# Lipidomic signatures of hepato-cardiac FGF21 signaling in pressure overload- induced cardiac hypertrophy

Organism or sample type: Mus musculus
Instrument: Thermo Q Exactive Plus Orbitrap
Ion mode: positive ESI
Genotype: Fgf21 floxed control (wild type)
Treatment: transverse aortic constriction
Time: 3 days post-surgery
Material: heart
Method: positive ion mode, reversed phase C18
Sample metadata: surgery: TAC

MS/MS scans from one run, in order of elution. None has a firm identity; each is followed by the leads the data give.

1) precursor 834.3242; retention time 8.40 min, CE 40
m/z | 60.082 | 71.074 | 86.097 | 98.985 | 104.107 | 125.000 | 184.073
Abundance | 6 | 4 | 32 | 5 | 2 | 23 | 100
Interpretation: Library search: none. No formula scored well. By mass alone: 86.097 C5H12N+, 60.082 C3H10N+. The spectrum may be mixed.

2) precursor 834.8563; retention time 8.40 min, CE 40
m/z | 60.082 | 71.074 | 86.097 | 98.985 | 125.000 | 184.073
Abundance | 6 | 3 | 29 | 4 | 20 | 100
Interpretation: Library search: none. No formula scored well. By mass alone: 86.097 C5H12N+, 60.082 C3H10N+. The spectrum may be mixed.

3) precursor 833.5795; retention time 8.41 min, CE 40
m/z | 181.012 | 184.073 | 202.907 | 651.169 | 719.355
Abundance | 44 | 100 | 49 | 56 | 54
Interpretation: Best ion formula, uncertain: C47H82N2O8P+. The spectrum may be mixed.

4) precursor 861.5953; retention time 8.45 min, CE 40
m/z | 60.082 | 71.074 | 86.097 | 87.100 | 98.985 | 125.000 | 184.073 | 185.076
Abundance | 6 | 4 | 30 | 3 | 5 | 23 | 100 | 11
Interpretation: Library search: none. No formula scored well. By mass alone: 86.097 C5H12N+, 60.082 C3H10N+. The spectrum may be mixed.

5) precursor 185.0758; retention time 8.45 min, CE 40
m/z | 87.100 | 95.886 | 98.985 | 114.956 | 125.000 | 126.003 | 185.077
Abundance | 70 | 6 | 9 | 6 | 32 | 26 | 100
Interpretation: Composition C5H15NO4P+; not identified further. The selected precursor is its M+1 isotope peak.

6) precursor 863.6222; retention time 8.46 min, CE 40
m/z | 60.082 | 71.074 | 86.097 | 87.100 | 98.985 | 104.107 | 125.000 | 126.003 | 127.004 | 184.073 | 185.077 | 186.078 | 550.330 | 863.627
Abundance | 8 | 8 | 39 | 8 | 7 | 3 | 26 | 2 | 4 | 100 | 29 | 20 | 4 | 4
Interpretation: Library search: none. No formula scored well. By mass alone: 86.097 C5H12N+, 60.082 C3H10N+.

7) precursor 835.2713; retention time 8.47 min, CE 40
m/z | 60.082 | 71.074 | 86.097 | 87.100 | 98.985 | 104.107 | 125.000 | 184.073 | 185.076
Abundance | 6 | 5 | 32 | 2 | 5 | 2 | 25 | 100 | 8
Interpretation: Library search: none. No formula scored well. By mass alone: 86.097 C5H12N+, 60.082 C3H10N+. The spectrum may be mixed.

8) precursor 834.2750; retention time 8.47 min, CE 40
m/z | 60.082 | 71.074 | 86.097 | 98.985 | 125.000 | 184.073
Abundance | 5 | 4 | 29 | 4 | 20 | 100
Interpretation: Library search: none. No formula scored well. By mass alone: 86.097 C5H12N+, 60.082 C3H10N+. The spectrum may be mixed.

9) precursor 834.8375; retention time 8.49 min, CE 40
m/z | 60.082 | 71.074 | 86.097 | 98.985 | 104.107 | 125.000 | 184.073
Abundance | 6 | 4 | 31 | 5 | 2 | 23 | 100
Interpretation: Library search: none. No formula scored well. By mass alone: 86.097 C5H12N+, 60.082 C3H10N+. The spectrum may be mixed.

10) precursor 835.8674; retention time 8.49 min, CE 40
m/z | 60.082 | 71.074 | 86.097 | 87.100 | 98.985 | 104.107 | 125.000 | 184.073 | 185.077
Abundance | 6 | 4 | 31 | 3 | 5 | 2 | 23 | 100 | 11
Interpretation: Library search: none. No formula scored well. By mass alone: 86.097 C5H12N+, 60.082 C3H10N+. The spectrum may be mixed.

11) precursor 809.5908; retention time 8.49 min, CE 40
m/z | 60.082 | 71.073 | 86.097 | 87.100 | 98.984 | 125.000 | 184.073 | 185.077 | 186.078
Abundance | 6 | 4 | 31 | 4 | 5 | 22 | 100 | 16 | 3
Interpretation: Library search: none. No formula scored well. By mass alone: 86.097 C5H12N+, 60.082 C3H10N+.

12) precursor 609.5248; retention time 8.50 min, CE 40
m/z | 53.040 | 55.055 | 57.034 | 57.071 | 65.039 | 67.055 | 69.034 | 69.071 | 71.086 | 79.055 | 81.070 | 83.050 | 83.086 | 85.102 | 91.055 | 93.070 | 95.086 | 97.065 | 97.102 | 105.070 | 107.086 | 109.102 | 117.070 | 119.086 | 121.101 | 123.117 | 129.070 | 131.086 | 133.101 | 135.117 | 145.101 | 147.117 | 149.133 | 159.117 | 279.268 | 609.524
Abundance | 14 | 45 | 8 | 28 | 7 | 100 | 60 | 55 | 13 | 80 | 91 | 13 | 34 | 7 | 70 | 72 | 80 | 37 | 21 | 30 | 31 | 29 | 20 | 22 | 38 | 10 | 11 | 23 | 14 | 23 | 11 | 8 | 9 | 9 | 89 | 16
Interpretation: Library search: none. Formula candidates: C41H69O3+, score 0.59. The first would be C41H68O3 as [M+H]+. Assuming C41H69O3+: fragments: 279.268 C19H35O+, 159.117 C12H15+, 149.133 C11H17+, 147.117 C11H15+, 145.101 C11H13+, 135.117 C10H15+, 133.101 C10H13+, 131.086 C10H11+, 129.070 C10H9+, 123.117 C9H15+, 121.101 C9H13+, 119.086 C9H11+, 117.070 C9H9+, 109.102 C8H13+, 107.086 C8H11+, 105.070 C8H9+, 97.102 C7H13+, 97.065 C6H9O+, 95.086 C7H11+, 93.070 C7H9+, 91.055 C7H7+, 85.102 C6H13+, 83.086 C6H11+, 83.050 C5H7O+, 81.070 C6H9+, 79.055 C6H7+, 71.086 C5H11+, 69.071 C5H9+, 69.034 C4H5O+, 67.055 C5H7+, 65.039 C5H5+, 57.071 C4H9+, 57.034 C3H5O+, 55.055 C4H7+, 53.040 C4H5+.

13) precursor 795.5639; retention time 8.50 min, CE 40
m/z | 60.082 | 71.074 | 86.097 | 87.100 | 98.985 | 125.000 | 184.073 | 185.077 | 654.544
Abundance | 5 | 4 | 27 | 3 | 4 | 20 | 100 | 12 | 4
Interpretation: Best ion formula, uncertain: C44H80N2O8P+. The spectrum may be mixed.
Annotated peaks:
60.082: C3H10N+
86.097: C5H12N+
98.985: H4O4P+
125.000: C2H6O4P+
184.073: C5H15NO4P+

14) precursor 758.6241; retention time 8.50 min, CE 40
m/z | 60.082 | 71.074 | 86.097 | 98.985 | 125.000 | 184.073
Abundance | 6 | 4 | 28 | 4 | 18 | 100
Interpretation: Likely the lipid SM 38:2;O2 (C43H85N2O6P, [M+H]+). The selected precursor is its M+1 isotope peak. The spectrum may be mixed.

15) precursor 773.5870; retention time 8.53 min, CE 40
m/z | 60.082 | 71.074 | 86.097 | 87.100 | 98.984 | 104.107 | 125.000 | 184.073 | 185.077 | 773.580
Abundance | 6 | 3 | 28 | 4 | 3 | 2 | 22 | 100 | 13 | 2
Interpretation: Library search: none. No formula scored well. By mass alone: 86.097 C5H12N+, 60.082 C3H10N+.

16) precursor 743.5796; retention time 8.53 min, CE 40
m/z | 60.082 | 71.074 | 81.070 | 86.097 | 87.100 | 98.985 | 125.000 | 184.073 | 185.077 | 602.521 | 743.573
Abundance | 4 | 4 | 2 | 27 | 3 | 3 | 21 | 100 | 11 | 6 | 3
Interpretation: Likely the lipid PC O-34:3 (C42H80NO7P, [M+H]+). The selected precursor is its M+1 isotope peak.
